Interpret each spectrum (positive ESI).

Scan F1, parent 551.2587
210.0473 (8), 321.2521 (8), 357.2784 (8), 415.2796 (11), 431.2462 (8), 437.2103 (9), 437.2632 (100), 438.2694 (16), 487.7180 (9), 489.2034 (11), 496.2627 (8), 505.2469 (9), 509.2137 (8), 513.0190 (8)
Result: Ion formula probably C30H40NaO8+. This scan alone may not settle the call. Eluted at 6.0 min.

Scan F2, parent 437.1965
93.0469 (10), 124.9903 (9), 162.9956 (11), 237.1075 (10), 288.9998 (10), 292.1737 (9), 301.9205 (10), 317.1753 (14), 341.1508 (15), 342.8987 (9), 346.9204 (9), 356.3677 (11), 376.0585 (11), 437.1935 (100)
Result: Ion formula probably C24H30NaO6+. This scan alone may not settle the call. Eluted at 5.5 min.

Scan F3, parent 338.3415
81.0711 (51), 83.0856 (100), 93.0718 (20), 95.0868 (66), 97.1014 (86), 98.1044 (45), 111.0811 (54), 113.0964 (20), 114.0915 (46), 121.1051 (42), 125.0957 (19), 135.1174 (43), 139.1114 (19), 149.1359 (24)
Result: A weak lead: FA 22:1 amide, C22H43NO, [M+H]+. Estimated probability 0.51. Eluted at 6.3 min.
Assigned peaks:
  83.0856 C6H11+
  97.1014 C7H13+
  111.0811 C7H11O+
  113.0964 C7H13O+
  114.0915 C6H12NO+
  125.0957 C8H13O+
  135.1174 C10H15+
  139.1114 C9H15O+

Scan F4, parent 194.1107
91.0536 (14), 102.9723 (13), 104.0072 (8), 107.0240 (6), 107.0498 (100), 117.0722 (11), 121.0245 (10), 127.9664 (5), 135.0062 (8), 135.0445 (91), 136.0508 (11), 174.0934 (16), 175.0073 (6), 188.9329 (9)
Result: Formula: undetermined. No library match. Eluted at 5.7 min.

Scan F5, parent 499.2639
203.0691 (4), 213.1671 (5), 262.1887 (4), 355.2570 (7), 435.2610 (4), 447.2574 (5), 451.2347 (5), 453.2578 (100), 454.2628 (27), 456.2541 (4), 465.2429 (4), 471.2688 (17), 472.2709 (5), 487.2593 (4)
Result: Ion formula probably C27H40NaO7+. This scan alone may not settle the call. Eluted at 4.9 min.

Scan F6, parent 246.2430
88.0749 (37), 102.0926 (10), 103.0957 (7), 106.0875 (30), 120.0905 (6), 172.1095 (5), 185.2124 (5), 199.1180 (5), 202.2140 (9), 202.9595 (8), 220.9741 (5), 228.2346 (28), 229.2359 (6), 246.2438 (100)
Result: Likely formula C14H31NO2 ([M+H]+, ion C14H32NO2+). Eluted at 3.6 min.

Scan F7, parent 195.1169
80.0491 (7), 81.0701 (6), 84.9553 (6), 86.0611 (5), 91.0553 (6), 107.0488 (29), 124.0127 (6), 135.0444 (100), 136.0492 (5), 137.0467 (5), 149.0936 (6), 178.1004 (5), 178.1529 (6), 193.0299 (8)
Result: Formula: undetermined. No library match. Eluted at 4.3 min.

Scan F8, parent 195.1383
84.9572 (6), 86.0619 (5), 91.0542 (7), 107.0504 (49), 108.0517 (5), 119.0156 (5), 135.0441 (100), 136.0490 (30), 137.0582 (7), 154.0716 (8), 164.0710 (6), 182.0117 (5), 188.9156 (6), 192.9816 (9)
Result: Ion formula probably C12H19O2+. This scan alone may not settle the call. Much of the strong signal is not assigned to this ion. Eluted at 4.7 min.

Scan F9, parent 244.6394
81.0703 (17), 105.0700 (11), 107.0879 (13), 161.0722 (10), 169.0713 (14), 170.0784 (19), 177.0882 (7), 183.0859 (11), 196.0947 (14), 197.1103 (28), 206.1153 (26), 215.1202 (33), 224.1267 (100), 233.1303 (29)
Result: Formula: undetermined. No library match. Eluted at 4.9 min.

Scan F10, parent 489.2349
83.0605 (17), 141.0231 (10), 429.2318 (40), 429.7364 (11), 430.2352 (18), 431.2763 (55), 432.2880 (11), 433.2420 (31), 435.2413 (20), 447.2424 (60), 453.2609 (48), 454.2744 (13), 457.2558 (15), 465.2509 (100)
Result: By mass alone: 83.0605 C4H7N2+. Formula: undetermined. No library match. Eluted at 5.0 min.

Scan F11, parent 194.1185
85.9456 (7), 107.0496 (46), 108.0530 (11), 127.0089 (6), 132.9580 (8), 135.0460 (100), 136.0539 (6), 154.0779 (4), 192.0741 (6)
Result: Ion formula probably C11H16NO2+. This scan alone may not settle the call. Much of the strong signal is not assigned to this ion. Eluted at 6.0 min.

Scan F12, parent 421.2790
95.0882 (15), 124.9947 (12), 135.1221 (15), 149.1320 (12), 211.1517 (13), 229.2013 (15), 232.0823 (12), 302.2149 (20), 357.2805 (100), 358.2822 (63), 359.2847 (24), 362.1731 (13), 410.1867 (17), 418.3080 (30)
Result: By mass alone: 149.1320 C11H17+. Formula: undetermined. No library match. Eluted at 6.0 min.

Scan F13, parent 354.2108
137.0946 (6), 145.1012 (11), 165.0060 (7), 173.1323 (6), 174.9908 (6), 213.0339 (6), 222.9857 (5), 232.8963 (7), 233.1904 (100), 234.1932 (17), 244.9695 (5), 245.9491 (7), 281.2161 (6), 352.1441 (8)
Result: Ion formula probably C19H32NO3S+. This scan alone may not settle the call. Estimated probability 0.77. Eluted at 4.1 min.
Assigned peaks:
  145.1012 C11H13+
  173.1323 C13H17+
  233.1904 C16H25O+

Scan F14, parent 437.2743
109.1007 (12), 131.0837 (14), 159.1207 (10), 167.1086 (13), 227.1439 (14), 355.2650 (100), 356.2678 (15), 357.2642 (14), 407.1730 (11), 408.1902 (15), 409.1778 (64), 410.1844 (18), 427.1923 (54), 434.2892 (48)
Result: Ion formula probably C25H41O4S+. This scan alone may not settle the call. Much of the strong signal is not assigned to this ion. Eluted at 4.9 min.

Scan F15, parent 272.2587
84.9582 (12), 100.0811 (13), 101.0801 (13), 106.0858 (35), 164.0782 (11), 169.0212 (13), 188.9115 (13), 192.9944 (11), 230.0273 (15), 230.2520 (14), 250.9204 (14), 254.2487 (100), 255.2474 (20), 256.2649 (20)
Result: The ion is C16H34NO2+. Eluted at 4.5 min.

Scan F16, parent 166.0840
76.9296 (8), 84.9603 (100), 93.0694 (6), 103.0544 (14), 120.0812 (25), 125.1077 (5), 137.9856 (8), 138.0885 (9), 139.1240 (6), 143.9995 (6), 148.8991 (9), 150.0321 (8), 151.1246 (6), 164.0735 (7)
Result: By mass alone: 93.0694 C7H9+. Formula: undetermined. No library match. Eluted at 4.6 min.

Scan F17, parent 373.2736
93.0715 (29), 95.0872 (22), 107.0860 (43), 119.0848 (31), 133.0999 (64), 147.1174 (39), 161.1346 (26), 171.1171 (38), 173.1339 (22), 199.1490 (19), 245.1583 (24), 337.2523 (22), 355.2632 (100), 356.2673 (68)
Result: The ion is C24H37O3+. Eluted at 5.6 min.

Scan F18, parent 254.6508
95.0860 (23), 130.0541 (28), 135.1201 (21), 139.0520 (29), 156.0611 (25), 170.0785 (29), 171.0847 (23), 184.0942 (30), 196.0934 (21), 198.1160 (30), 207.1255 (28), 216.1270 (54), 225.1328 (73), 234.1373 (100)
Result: Formula: undetermined. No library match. Eluted at 6.0 min.

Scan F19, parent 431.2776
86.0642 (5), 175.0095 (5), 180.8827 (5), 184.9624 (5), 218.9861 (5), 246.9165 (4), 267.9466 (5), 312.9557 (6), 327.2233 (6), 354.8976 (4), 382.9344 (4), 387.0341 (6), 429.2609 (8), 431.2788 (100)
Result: The ion is C24H40NaO5+. This scan alone may not settle the call. Eluted at 4.8 min.

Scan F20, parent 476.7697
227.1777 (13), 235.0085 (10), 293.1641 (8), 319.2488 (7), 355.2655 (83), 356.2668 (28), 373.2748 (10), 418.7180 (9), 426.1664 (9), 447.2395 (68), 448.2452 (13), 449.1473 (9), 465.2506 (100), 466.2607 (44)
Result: Formula: undetermined. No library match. Eluted at 5.0 min.

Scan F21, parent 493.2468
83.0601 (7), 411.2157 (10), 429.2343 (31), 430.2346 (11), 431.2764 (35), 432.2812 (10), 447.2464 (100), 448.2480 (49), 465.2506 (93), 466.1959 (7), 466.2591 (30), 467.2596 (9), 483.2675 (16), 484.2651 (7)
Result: Ion formula probably C27H33N4O5+. This scan alone may not settle the call. Eluted at 4.9 min.

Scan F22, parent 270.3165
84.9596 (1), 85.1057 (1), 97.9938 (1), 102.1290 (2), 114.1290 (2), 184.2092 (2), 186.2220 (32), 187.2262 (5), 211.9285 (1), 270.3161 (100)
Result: The ion is C18H40N+. This scan alone may not settle the call. Estimated probability 0.95. Eluted at 5.4 min.
Assigned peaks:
  186.2220 C12H28N+ loss of C6H12
  270.3161 precursor

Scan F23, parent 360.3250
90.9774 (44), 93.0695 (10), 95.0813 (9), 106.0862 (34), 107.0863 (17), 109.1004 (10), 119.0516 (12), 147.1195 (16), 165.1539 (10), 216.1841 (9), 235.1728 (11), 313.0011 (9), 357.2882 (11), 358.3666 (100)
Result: Ion formula probably C22H43NNaO+. Another ion of the same compound would help confirm this. Much of the strong signal is not assigned to this ion. Eluted at 6.3 min.

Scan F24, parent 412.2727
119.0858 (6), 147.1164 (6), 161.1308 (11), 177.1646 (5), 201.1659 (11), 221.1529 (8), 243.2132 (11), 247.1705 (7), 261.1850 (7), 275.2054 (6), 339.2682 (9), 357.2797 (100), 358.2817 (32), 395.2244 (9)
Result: By mass alone: 147.1164 C11H15+, 119.0858 C9H11+. Formula: undetermined. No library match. Eluted at 6.0 min.

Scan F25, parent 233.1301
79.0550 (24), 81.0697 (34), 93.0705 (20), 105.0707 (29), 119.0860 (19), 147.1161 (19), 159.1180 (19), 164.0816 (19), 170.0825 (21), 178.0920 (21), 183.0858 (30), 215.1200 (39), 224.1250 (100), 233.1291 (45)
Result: Precursor loses H2O to 215.1200. By mass alone: 119.0860 C9H11+, 105.0707 C8H9+, 93.0705 C7H9+, 81.0697 C6H9+, 79.0550 C6H7+. Formula: undetermined. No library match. Eluted at 4.9 min.

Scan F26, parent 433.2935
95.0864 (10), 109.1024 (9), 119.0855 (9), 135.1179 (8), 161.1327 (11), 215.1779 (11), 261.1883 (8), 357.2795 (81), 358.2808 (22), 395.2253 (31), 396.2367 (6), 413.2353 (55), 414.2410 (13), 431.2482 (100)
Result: The ion is C24H42NaO5+. Another ion of the same compound would help confirm this. Much of the strong signal is not assigned to this ion. Eluted at 6.0 min.

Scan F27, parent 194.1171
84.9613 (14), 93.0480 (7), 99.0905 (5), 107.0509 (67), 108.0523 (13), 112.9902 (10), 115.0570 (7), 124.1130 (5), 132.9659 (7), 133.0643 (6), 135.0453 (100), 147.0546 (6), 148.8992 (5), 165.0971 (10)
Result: The ion is C11H16NO2+. This scan alone may not settle the call. Eluted at 4.8 min.

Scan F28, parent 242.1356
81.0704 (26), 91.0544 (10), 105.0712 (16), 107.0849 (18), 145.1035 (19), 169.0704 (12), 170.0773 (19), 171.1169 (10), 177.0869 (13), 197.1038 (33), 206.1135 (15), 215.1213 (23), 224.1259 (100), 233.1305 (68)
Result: Precursor loses H2O to 224.1259, 2 H2O to 206.1135. Formula: undetermined. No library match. Eluted at 4.9 min.

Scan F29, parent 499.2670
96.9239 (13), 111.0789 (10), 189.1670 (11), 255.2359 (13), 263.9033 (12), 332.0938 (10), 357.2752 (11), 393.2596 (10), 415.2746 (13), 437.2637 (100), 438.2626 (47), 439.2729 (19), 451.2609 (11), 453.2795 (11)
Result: Ion formula probably C27H40NaO7+. Estimated probability 0.76. Eluted at 6.0 min.
Assigned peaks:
  111.0789 C5H12NaO+
  437.2637 C26H38NaO4+ loss of CH2O3
  438.2626 C24H38O7+•

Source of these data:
Source: Cutibacterium acnes
Acquired on: maXis
Run details: time: 72 h anaerobic incubation; medium: reinforced clostridial medium with bile salts; extract: methanol; strain: Propionibacterium acnes HL007PA1; material: bacterial culture; method: polar C18 reverse phase, positive ESI, maXis Q-ToF
Study: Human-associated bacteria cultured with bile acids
